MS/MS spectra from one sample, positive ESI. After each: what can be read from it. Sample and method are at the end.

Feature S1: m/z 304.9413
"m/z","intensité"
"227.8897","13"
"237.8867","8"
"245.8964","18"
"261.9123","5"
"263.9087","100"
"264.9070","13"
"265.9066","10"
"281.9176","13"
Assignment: Reads as inorganic or metal-containing ion. Observed at 0.1 min.

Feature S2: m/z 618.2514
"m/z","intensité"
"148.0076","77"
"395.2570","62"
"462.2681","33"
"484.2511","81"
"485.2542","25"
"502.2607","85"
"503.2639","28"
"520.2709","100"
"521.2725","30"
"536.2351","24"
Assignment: Ion formula probably C26H46NNaO10PS+. Observed at 4.2 min.
Ranked candidates for C26H46NO10PS [M+Na]+: 0.15 CC(CCC(=O)NCCS(=O)(=O)O)C1CCC2C3C(O)CC4CC(OP(=O)(O)O)CCC4(C)C3CC(O)C12C; 0.85 other
Annotated peaks: 148.0076 C4H6NO3S+

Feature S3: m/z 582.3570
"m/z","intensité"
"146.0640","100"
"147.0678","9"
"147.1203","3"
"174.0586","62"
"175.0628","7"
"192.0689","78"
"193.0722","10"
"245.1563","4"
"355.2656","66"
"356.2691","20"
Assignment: Ion formula probably C30H50N3O6S+. What was isolated is the M+2 isotope of that ion. Observed at 6.3 min.

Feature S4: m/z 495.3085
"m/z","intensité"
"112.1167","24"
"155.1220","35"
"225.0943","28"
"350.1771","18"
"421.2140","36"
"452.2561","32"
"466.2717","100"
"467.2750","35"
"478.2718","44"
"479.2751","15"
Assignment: Formula candidates: C26H43N2O7+ (71% of fragment height). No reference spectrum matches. Observed at 3.3 min.

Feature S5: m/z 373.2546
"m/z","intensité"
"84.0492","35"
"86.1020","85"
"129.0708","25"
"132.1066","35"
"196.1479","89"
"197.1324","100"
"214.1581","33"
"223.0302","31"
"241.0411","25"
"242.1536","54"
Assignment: No formula scored well. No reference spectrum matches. Observed at 3.4 min.

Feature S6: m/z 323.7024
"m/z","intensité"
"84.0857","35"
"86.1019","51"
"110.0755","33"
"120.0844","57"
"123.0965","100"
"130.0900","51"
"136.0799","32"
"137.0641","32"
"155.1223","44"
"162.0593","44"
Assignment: No formula scored well. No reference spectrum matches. Observed at 2.8 min.

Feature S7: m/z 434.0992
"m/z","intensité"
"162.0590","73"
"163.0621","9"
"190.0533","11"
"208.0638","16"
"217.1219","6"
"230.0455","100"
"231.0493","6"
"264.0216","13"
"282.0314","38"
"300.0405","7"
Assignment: Formula candidates: C15H21N3O10P+ (90% of fragment height). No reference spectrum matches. Observed at 2.9 min.

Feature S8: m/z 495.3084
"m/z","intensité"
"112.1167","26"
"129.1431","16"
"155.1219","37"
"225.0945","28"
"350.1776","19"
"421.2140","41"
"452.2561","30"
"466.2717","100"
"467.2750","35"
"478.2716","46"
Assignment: Formula candidates: C26H43N2O7+ (73% of fragment height). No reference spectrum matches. Observed at 3.3 min.

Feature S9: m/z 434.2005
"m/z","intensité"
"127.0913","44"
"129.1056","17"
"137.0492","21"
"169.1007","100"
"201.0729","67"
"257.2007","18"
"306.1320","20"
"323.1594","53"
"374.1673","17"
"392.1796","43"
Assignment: No formula scored well. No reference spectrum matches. Observed at 0.7 min.

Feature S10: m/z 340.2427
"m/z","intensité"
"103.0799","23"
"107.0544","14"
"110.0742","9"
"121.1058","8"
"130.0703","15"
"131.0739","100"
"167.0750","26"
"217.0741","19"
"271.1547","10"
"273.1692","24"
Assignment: Formula candidates: C18H34N3OS+ (62% of fragment height). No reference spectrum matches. Observed at 4.1 min.

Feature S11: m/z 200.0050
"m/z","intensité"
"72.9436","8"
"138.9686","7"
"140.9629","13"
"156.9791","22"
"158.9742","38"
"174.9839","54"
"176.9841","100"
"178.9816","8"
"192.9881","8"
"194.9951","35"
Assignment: Reads as inorganic or metal-containing ion. Observed at 0.1 min.

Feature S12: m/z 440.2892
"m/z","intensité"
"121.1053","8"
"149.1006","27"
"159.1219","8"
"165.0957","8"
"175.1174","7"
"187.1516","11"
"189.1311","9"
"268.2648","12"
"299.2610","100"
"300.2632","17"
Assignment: No formula scored well. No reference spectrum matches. Observed at 6.3 min.

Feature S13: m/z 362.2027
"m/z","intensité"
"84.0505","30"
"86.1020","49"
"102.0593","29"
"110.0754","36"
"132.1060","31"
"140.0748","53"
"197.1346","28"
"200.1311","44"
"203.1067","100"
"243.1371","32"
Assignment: No formula scored well. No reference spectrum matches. Observed at 2.7 min.

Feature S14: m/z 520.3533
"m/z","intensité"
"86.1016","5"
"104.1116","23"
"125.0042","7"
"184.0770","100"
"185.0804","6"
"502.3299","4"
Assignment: Formula candidates: C30H51NO4P+ (66% of fragment height). If right, neutral C30H50NO4P, [M+H]+. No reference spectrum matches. Observed at 6.5 min.

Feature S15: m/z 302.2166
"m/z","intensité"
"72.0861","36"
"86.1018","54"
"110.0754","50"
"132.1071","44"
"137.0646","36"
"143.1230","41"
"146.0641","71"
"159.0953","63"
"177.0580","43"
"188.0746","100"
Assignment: No formula scored well. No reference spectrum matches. Observed at 3.2 min.

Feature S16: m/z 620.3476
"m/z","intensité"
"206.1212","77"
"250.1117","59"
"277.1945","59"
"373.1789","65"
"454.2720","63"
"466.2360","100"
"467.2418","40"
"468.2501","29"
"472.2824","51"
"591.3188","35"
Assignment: No formula scored well. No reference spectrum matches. Observed at 4.5 min.

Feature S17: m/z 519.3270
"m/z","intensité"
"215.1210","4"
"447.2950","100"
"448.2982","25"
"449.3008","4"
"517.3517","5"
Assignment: Formula candidates: C30H48O5P+ (89% of fragment height). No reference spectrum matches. Observed at 5.2 min.

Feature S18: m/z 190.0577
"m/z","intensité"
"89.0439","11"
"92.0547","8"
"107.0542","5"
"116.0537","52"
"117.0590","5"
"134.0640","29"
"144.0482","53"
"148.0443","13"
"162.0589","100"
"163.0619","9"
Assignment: Likely aluminium adduct ion: AlC10H11O2+. Observed at 2.8 min.

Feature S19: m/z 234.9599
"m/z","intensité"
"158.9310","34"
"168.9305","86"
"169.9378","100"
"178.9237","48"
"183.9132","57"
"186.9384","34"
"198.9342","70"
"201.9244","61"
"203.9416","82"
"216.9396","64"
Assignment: Reads as inorganic or metal-containing ion. Observed at 0.1 min.

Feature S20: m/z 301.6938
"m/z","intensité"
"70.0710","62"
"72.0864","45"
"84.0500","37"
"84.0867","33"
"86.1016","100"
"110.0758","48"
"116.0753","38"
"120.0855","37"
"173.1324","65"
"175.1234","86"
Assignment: No formula scored well. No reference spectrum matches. Observed at 2.8 min.

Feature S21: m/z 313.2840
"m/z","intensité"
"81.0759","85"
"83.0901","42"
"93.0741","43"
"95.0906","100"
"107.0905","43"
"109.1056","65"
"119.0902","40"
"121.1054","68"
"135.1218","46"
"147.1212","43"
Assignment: Ion formula probably C18H37N2O2+. This scan alone may not settle the call. Some main peaks are unassigned, so the spectrum may be mixed. Observed at 7.7 min.

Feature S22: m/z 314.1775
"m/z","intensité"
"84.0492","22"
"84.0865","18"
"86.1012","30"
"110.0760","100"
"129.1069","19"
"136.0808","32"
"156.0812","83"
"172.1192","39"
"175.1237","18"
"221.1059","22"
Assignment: No formula scored well. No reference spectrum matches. Observed at 2.8 min.

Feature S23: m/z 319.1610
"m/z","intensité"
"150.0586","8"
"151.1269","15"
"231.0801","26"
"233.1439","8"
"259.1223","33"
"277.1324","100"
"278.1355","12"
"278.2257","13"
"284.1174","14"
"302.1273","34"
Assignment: Reads as metal adduct ion. Observed at 3.0 min.

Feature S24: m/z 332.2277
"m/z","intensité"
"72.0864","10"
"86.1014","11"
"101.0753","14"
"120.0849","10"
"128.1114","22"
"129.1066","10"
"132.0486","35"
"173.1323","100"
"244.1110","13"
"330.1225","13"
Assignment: Formula candidates: C17H34NO3S+ (49% of fragment height). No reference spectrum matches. Observed at 3.1 min.

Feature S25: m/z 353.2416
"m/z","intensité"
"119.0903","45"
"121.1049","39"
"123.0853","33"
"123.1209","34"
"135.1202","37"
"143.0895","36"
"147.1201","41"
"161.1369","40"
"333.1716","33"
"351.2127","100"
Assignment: No formula scored well. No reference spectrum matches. Observed at 4.8 min.

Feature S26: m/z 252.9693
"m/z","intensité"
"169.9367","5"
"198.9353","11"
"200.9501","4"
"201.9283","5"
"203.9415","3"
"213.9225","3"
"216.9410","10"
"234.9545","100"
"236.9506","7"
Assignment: Reads as inorganic or metal-containing ion. Observed at 0.2 min.

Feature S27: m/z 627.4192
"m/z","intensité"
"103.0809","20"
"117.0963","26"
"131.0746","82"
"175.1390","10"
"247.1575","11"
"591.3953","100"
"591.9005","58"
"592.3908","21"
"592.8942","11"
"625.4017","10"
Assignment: Mass differences fit 2 H2O to 591.3953. No formula scored well. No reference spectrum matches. Observed at 7.7 min.

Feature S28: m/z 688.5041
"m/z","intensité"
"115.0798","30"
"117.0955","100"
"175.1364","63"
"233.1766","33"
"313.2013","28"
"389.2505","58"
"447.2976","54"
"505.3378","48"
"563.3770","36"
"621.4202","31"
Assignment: Ion formula probably C37H70NO10+. This spectrum alone may not be enough to confirm it. Observed at 9.0 min.

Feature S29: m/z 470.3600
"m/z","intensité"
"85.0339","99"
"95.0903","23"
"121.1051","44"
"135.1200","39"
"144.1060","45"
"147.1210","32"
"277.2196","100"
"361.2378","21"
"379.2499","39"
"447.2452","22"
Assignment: No formula scored well. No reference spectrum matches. Observed at 6.2 min.

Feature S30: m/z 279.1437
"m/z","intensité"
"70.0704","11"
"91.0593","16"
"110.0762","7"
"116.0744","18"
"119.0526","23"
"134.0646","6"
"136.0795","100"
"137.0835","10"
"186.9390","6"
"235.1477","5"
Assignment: Ion formula probably C12H23O7+. This spectrum alone may not be enough to confirm it. Some main peaks are unassigned, so the spectrum may be mixed. Observed at 2.1 min.

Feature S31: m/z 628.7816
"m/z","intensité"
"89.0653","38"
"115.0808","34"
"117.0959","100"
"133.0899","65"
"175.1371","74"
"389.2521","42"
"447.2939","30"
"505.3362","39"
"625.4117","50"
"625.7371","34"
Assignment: Reads as siloxane background ion. This scan alone may not settle the call. Observed at 9.0 min.

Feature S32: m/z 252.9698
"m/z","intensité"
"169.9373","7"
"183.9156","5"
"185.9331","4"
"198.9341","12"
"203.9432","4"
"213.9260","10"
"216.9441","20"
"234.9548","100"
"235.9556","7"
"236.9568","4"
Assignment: Reads as inorganic or metal-containing ion. Observed at 0.1 min.

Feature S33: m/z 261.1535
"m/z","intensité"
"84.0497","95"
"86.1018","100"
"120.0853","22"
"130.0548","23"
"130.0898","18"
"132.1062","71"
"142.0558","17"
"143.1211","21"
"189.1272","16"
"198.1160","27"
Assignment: No formula scored well. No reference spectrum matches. Observed at 2.5 min.

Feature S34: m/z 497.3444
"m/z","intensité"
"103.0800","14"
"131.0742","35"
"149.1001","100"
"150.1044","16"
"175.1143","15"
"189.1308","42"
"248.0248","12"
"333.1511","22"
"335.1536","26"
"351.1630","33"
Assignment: Ion formula probably C27H49N2O4S+. This ion alone may not settle the call. Observed at 5.3 min.
Annotated peaks: 149.1001 C7H17OS+; 175.1143 C12H15O+; 189.1308 C10H21OS+

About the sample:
Source: Mus musculus
MS platform: impact
Time: day 17 post-infection
Material: feces
Latitude and longitude as deposited: 32.84 N, 117.26 W
Health: healthy
Method: LC-MS C18 positive ESI, maXis Impact
Infection phase: post
Extract: 50% methanol
Treatment: uninfected control
